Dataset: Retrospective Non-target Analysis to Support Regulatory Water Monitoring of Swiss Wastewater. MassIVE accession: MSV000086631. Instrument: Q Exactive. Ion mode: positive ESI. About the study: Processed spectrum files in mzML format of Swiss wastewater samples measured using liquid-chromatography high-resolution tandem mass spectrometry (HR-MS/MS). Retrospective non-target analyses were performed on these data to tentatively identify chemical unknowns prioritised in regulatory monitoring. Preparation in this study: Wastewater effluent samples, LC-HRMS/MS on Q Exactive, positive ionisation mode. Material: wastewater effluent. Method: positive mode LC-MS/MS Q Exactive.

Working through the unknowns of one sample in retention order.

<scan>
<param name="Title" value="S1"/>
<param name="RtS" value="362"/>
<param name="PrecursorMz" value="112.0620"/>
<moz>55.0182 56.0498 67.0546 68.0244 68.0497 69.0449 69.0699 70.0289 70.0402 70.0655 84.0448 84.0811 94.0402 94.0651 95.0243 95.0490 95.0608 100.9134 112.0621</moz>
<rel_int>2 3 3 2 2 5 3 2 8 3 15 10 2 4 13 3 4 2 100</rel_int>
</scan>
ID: Ion formula C3H6N5+; adduct and structure open.

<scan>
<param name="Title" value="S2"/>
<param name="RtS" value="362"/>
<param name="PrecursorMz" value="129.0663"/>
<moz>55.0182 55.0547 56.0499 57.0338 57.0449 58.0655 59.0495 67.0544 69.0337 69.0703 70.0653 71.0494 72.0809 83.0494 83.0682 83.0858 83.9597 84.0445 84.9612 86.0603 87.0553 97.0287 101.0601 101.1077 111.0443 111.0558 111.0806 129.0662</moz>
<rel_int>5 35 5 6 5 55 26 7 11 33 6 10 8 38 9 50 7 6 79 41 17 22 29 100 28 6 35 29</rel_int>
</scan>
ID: Ion C5H9N2O2+, likely [M+H]+ of C5H8N2O2; structure open.

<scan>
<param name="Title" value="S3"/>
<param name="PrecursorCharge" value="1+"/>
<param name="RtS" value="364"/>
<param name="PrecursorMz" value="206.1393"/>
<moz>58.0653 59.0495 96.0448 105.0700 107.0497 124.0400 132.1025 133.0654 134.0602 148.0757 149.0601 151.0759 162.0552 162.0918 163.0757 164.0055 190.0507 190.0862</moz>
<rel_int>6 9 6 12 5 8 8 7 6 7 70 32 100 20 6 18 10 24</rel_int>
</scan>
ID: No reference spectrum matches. No formula scored well. Small ions: 132.1025 C6H14NO2+, 59.0495 C3H7O+, 58.0653 C3H8N+.

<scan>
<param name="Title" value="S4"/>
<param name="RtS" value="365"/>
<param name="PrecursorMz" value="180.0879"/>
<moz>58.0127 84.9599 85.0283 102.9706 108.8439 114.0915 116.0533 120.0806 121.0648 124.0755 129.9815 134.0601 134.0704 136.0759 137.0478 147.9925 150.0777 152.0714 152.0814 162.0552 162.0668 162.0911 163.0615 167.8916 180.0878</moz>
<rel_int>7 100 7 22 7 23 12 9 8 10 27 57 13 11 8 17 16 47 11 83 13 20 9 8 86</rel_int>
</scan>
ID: Tentative composition C7H10N5O+. This spectrum alone may not be enough to confirm it.

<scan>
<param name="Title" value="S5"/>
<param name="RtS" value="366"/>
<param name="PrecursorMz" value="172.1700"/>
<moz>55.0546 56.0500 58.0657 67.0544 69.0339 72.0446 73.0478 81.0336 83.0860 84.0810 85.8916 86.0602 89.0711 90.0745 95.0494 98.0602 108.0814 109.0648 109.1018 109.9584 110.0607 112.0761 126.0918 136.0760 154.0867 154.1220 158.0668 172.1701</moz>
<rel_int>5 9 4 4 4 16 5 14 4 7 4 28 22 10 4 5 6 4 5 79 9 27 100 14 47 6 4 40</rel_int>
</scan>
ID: Tentative composition C10H22NO+.

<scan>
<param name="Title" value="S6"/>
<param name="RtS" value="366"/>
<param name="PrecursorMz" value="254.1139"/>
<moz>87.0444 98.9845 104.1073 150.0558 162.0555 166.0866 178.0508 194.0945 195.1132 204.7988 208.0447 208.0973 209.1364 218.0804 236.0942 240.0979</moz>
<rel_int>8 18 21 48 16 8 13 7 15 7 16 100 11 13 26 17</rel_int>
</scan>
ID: Tentative composition C11H16N3O4+. This scan alone may not settle the call.

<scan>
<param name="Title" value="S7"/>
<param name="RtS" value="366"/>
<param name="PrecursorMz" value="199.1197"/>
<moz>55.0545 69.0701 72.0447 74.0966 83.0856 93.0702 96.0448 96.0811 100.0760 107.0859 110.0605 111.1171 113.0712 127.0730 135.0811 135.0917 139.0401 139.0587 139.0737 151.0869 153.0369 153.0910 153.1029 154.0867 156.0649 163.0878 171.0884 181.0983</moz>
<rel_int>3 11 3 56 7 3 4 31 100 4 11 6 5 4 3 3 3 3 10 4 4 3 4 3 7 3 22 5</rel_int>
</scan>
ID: Ion C8H15N4O2+, likely [M+H]+ of C8H14N4O2; structure open. (p = 0.85).
Peak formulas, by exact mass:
- 69.0701: C5H9+ loss of C3H6N4O2
- 74.0966: C4H12N+ loss of C4H3N3O2
- 83.0856: C6H11+ loss of C2H4N4O2
- 96.0811: C6H10N+ loss of C2H5N3O2
- 100.0760: C5H10NO+ loss of C3H5N3O
- 110.0605: C6H8NO+ loss of C2H7N3O
- 113.0712: C5H9N2O+ loss of C3H6N2O
- 139.0737: C6H9N3O+•
- 171.0884: C6H11N4O2+ loss of C2H4

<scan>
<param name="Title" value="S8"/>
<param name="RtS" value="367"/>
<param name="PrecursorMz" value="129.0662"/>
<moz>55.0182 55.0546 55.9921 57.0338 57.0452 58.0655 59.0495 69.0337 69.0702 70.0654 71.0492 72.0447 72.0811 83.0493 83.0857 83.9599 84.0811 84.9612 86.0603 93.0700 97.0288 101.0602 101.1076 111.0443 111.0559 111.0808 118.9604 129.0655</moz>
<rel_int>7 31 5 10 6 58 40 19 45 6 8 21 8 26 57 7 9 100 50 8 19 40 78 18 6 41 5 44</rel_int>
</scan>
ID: Ion C5H9N2O2+, likely [M+H]+ of C5H8N2O2; structure open.

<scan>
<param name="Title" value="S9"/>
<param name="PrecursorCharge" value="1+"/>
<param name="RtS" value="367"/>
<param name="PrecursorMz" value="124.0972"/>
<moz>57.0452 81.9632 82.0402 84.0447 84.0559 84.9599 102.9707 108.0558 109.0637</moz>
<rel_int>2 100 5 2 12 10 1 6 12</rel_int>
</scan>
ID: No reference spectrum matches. No formula scored well.

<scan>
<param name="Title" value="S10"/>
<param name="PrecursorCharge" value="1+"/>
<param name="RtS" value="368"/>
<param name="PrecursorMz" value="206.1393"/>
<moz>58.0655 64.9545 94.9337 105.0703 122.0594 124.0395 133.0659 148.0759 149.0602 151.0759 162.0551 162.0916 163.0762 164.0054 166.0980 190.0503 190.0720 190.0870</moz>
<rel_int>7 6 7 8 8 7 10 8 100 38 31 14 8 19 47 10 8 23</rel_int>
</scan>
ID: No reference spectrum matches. No formula scored well. Small ions: 58.0655 C3H8N+.

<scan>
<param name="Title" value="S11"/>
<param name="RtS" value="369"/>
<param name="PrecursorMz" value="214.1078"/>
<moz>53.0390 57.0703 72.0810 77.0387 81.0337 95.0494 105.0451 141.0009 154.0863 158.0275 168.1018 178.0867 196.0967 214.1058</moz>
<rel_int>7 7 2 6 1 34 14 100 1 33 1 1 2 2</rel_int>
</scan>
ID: Tentative composition C10H16NO4+. This spectrum alone may not be enough to confirm it. Some main peaks are unassigned, so the spectrum may be mixed.

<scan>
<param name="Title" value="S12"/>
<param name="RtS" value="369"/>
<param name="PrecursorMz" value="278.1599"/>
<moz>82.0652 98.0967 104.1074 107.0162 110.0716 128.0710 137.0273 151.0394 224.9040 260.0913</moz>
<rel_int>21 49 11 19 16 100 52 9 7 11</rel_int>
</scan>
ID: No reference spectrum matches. No formula scored well. Precursor loses C6H12O6 to 98.0967. Small ions: 128.0710 C6H10NO2+, 110.0716 C5H8N3+, 104.1074 C5H14NO+, 98.0967 C6H12N+, 82.0652 C5H8N+.

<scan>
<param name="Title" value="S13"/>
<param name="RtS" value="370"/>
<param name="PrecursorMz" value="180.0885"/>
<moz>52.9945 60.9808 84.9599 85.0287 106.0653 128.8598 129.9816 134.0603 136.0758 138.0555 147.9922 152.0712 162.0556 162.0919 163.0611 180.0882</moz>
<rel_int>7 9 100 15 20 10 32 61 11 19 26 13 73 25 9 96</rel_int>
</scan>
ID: Tentative composition C7H10N5O+. This spectrum alone may not be enough to confirm it.

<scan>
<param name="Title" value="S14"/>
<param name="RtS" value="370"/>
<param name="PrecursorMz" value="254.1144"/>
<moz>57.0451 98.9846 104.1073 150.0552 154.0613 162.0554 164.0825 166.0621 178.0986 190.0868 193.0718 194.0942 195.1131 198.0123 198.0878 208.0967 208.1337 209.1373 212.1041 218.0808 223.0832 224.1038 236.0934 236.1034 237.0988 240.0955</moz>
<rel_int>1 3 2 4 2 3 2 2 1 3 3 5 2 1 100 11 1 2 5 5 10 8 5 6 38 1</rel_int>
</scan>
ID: Ion formula C11H16N3O4+; adduct and structure open. This scan alone may not settle the call. (p = 0.92).
Peak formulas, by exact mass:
- 198.0878: C8H12N3O3+ loss of C3H4O
- 212.1041: C9H14N3O3+ loss of C2H2O
- 224.1038: C10H14N3O3+ loss of CH2O
- 236.1034: C11H14N3O3+ loss of H2O

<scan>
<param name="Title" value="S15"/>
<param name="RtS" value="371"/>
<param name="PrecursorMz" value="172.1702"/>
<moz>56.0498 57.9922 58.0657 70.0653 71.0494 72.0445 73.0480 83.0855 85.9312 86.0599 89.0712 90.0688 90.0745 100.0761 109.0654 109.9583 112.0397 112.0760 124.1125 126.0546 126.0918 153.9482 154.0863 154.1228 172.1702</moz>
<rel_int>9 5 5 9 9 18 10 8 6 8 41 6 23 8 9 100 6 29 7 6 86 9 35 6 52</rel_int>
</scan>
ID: Tentative composition C10H22NO+. Some main peaks are unassigned, so the spectrum may be mixed.

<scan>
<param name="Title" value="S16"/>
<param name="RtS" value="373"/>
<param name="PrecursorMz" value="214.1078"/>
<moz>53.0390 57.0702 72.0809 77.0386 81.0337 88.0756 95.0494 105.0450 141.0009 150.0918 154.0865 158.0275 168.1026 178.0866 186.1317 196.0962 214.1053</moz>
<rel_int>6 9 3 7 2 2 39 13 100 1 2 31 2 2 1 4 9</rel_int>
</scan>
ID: Tentative composition C10H16NO4+. This spectrum alone may not be enough to confirm it. Some main peaks are unassigned, so the spectrum may be mixed.

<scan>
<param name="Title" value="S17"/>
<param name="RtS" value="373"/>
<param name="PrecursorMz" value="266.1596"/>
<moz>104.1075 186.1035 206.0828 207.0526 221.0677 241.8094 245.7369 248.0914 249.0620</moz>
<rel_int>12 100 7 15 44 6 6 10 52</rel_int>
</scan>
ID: Tentative composition C11H24NO6+. This scan alone may not settle the call. Some main peaks are unassigned, so the spectrum may be mixed.

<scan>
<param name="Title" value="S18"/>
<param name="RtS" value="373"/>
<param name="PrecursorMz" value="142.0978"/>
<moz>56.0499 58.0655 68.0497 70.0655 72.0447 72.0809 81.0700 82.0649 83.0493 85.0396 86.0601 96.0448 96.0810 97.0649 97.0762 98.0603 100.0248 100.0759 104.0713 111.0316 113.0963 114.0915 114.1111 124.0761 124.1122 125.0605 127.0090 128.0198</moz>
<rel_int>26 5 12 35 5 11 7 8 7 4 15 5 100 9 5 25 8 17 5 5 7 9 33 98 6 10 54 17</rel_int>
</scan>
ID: Ion C6H12N3O+, likely [M+H]+ of C6H11N3O; structure open.

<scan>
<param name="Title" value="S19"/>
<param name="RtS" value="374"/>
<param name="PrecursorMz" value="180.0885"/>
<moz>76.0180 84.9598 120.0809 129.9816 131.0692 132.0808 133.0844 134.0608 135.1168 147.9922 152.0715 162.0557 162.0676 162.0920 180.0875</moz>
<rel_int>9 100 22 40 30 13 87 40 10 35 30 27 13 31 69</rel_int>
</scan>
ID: Tentative composition C7H10N5O+. This spectrum alone may not be enough to confirm it.
